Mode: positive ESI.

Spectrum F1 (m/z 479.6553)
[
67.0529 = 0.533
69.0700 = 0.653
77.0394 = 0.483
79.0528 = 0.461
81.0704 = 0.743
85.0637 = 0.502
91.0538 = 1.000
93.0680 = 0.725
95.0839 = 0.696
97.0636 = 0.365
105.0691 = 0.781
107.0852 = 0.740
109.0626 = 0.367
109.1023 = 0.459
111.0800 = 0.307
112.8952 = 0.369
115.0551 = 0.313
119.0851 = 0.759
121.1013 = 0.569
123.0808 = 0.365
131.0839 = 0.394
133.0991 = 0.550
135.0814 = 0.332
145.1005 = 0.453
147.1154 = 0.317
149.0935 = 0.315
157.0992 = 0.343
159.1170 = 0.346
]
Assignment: Small ions: 159.1170 C12H15+, 123.0808 C8H11O+, 121.1013 C9H13+, 107.0852 C8H11+, 81.0704 C6H9+, 69.0700 C5H9+. RT 608 s.

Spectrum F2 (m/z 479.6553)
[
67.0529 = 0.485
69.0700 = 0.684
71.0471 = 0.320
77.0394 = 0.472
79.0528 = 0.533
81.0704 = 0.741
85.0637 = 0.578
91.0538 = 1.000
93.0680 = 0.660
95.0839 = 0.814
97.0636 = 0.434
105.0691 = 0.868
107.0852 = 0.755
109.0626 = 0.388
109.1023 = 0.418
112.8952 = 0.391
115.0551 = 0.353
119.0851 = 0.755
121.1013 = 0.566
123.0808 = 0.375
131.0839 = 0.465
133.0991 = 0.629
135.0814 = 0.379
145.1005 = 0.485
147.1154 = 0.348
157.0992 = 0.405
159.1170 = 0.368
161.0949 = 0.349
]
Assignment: Small ions: 159.1170 C12H15+, 123.0808 C8H11O+, 121.1013 C9H13+, 107.0852 C8H11+, 81.0704 C6H9+, 69.0700 C5H9+. RT 609 s.

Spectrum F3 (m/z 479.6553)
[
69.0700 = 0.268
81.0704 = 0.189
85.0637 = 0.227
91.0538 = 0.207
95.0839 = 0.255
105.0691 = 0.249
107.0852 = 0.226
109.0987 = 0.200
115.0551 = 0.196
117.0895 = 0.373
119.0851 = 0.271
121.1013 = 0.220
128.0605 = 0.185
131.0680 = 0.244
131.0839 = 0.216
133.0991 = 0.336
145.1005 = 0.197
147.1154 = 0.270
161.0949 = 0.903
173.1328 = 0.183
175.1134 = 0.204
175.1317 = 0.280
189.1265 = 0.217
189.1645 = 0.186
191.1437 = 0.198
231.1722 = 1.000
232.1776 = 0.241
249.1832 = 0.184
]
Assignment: Small ions: 173.1328 C13H17+, 121.1013 C9H13+, 107.0852 C8H11+, 81.0704 C6H9+, 69.0700 C5H9+. RT 613 s.

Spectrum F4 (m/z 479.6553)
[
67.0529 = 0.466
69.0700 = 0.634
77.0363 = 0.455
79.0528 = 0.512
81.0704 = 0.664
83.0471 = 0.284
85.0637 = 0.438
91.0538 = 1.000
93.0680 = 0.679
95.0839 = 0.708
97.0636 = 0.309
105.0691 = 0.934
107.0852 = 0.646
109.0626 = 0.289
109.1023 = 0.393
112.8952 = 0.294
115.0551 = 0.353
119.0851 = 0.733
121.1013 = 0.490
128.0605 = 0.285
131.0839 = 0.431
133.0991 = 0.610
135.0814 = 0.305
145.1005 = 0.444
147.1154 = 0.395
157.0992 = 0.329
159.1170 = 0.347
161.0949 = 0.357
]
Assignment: Small ions: 159.1170 C12H15+, 121.1013 C9H13+, 107.0852 C8H11+, 81.0704 C6H9+, 69.0700 C5H9+. RT 611 s.

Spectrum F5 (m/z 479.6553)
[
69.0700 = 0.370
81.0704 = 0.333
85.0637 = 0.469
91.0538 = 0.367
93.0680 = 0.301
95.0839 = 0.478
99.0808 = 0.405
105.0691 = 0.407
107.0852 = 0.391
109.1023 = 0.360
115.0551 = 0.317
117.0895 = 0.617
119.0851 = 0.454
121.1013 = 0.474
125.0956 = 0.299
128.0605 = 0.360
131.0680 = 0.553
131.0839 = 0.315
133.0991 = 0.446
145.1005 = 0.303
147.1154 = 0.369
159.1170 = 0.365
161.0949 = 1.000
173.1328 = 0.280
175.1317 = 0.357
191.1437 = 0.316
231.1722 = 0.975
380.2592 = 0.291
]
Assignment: Small ions: 173.1328 C13H17+, 159.1170 C12H15+, 121.1013 C9H13+, 107.0852 C8H11+, 99.0808 C6H11O+, 81.0704 C6H9+, 69.0700 C5H9+. RT 611 s.

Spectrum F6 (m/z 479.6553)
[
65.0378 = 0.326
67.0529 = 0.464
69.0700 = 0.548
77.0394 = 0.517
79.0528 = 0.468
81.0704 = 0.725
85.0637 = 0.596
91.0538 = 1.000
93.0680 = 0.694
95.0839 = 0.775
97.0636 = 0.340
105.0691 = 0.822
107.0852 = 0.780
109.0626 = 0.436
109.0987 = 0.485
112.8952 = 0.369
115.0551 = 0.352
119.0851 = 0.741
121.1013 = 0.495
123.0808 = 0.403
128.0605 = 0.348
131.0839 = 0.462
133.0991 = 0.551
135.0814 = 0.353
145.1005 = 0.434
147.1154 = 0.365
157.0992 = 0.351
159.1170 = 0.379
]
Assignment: Small ions: 159.1170 C12H15+, 123.0808 C8H11O+, 121.1013 C9H13+, 107.0852 C8H11+, 81.0704 C6H9+, 69.0700 C5H9+. RT 609 s.

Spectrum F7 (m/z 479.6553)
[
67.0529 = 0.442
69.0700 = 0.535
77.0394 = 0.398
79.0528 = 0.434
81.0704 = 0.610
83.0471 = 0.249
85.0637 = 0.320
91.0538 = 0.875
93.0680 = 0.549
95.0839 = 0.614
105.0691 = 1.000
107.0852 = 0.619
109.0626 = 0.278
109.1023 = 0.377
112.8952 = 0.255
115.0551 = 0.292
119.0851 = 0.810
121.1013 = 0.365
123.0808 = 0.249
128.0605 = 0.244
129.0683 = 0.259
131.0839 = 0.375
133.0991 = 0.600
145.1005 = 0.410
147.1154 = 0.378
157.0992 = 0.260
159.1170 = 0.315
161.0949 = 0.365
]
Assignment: Small ions: 159.1170 C12H15+, 123.0808 C8H11O+, 121.1013 C9H13+, 107.0852 C8H11+, 81.0704 C6H9+, 69.0700 C5H9+. RT 613 s.

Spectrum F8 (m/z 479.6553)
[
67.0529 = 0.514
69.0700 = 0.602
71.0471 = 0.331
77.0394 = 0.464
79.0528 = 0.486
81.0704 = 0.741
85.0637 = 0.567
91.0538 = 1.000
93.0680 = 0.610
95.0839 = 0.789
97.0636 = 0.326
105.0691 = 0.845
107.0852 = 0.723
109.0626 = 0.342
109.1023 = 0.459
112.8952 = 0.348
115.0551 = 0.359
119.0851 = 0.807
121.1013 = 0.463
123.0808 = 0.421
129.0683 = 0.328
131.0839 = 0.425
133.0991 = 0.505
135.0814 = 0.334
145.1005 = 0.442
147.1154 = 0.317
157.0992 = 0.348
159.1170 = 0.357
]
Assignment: Small ions: 159.1170 C12H15+, 123.0808 C8H11O+, 121.1013 C9H13+, 107.0852 C8H11+, 81.0704 C6H9+, 69.0700 C5H9+. RT 610 s.

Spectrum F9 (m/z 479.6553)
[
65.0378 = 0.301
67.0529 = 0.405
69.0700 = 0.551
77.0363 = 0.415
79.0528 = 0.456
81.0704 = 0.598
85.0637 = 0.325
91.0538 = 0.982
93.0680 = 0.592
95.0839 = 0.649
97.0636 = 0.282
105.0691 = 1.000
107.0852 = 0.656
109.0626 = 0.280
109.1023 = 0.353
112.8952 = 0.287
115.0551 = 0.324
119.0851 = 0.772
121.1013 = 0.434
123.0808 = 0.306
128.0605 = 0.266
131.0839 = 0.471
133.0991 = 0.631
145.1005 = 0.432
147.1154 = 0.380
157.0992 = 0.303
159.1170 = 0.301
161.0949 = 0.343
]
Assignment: Small ions: 159.1170 C12H15+, 123.0808 C8H11O+, 121.1013 C9H13+, 107.0852 C8H11+, 81.0704 C6H9+, 69.0700 C5H9+. RT 613 s.

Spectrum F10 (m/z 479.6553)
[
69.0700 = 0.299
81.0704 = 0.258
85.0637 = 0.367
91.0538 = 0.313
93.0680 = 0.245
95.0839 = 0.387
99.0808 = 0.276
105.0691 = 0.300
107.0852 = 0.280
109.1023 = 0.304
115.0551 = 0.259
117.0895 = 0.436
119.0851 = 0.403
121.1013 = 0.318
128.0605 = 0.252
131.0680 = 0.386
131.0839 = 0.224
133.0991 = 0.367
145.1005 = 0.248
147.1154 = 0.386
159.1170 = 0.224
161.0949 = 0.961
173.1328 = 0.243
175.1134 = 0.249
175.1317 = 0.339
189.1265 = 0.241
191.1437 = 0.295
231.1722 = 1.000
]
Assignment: Small ions: 173.1328 C13H17+, 159.1170 C12H15+, 121.1013 C9H13+, 107.0852 C8H11+, 99.0808 C6H11O+, 81.0704 C6H9+, 69.0700 C5H9+. RT 611 s.

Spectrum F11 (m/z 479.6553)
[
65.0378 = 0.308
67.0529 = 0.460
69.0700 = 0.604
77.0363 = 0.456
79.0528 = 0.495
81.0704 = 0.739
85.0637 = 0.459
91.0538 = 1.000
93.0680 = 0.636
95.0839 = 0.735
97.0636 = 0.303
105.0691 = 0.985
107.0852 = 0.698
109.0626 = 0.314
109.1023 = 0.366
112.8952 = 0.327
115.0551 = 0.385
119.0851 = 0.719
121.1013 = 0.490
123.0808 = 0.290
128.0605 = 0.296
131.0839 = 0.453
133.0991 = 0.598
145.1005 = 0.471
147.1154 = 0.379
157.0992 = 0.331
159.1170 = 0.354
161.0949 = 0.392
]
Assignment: Small ions: 159.1170 C12H15+, 123.0808 C8H11O+, 121.1013 C9H13+, 107.0852 C8H11+, 81.0704 C6H9+, 69.0700 C5H9+. RT 612 s.

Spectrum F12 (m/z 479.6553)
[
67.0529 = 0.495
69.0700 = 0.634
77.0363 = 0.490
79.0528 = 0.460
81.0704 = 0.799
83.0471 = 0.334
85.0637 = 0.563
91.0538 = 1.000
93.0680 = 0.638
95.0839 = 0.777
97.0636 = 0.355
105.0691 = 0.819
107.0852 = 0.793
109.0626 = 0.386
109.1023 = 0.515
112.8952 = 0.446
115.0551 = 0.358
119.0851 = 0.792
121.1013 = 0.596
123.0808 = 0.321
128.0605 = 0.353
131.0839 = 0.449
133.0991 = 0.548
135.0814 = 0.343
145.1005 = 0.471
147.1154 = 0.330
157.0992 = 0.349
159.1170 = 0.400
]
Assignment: Small ions: 159.1170 C12H15+, 123.0808 C8H11O+, 121.1013 C9H13+, 107.0852 C8H11+, 81.0704 C6H9+, 69.0700 C5H9+. RT 608 s.

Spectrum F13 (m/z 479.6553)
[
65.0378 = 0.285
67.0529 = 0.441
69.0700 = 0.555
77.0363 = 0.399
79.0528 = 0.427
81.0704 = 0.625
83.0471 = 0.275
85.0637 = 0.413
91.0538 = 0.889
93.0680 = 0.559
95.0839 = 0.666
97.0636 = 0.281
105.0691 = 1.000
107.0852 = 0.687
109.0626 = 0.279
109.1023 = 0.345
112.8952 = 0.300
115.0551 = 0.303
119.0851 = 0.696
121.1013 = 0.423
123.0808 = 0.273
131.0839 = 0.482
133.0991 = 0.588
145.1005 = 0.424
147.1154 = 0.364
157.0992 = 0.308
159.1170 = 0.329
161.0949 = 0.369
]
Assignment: Small ions: 159.1170 C12H15+, 123.0808 C8H11O+, 121.1013 C9H13+, 107.0852 C8H11+, 81.0704 C6H9+, 69.0700 C5H9+. RT 612 s.

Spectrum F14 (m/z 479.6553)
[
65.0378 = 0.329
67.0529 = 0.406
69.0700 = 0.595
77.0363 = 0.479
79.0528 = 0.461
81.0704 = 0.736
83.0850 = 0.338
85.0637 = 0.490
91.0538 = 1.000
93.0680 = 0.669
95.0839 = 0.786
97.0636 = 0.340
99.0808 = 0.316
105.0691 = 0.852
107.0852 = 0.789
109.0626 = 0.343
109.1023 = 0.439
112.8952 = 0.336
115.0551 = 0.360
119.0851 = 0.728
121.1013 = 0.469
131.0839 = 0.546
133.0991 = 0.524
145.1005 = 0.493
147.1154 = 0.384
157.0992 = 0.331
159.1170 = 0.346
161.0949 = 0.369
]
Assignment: Small ions: 159.1170 C12H15+, 121.1013 C9H13+, 107.0852 C8H11+, 99.0808 C6H11O+, 81.0704 C6H9+, 69.0700 C5H9+. RT 610 s.

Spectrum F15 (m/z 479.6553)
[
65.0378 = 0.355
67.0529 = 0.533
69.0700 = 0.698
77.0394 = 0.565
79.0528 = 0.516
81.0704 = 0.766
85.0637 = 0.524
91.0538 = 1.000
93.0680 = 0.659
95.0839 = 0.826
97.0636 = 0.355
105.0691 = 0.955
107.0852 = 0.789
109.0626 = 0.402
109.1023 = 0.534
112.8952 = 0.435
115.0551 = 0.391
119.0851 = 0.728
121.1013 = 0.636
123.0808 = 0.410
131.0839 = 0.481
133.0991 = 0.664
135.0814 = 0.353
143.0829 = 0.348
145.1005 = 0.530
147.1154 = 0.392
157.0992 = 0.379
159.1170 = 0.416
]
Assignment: Small ions: 159.1170 C12H15+, 123.0808 C8H11O+, 121.1013 C9H13+, 107.0852 C8H11+, 81.0704 C6H9+, 69.0700 C5H9+. RT 607 s.

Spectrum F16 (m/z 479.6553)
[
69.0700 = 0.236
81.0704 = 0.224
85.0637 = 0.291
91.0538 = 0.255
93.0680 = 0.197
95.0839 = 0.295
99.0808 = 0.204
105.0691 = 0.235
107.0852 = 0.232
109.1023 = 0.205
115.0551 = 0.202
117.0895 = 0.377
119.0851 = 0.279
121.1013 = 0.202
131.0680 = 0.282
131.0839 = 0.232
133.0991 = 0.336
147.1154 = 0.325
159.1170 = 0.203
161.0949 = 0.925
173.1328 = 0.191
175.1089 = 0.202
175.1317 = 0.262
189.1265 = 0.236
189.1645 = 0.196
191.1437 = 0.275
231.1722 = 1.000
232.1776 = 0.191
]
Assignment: Small ions: 173.1328 C13H17+, 159.1170 C12H15+, 121.1013 C9H13+, 107.0852 C8H11+, 99.0808 C6H11O+, 81.0704 C6H9+, 69.0700 C5H9+. RT 612 s.

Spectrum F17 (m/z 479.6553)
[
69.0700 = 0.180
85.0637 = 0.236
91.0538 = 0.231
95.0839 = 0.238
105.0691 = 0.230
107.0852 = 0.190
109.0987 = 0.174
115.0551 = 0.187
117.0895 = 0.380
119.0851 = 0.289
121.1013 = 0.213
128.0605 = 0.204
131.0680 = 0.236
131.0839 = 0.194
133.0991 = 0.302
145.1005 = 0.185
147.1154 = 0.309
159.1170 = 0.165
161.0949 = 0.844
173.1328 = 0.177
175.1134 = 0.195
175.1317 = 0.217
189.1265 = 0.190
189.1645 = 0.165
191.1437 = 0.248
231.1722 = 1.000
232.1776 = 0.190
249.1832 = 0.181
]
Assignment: Small ions: 173.1328 C13H17+, 159.1170 C12H15+, 121.1013 C9H13+, 107.0852 C8H11+, 69.0700 C5H9+. RT 613 s.

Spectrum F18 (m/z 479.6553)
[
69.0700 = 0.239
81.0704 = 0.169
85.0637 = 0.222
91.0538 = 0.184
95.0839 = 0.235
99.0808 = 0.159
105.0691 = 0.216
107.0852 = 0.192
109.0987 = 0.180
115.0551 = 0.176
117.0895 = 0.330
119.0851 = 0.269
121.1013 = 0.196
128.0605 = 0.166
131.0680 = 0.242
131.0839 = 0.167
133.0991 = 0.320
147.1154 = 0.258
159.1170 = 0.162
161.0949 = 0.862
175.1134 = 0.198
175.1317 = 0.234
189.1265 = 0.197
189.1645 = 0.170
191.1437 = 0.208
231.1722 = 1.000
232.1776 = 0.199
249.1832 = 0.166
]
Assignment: Small ions: 159.1170 C12H15+, 121.1013 C9H13+, 107.0852 C8H11+, 99.0808 C6H11O+, 81.0704 C6H9+, 69.0700 C5H9+. RT 612 s.

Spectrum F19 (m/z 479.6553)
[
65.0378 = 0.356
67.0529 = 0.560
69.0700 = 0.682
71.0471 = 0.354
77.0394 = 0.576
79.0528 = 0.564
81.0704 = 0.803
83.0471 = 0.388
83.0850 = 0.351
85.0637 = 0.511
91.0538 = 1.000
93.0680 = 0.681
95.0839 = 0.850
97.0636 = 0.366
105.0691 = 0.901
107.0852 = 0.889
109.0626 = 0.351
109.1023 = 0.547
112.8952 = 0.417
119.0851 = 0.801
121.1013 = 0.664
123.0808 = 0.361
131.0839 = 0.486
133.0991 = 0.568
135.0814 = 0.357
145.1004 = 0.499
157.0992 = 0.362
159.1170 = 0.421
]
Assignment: Small ions: 159.1170 C12H15+, 123.0808 C8H11O+, 121.1013 C9H13+, 107.0852 C8H11+, 81.0704 C6H9+, 69.0700 C5H9+. RT 607 s.

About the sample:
Source given for the study: Water
Method: in-house method, reversed-phase LC-HRMS
Material: river water passive sampler extract
Keywords: Network
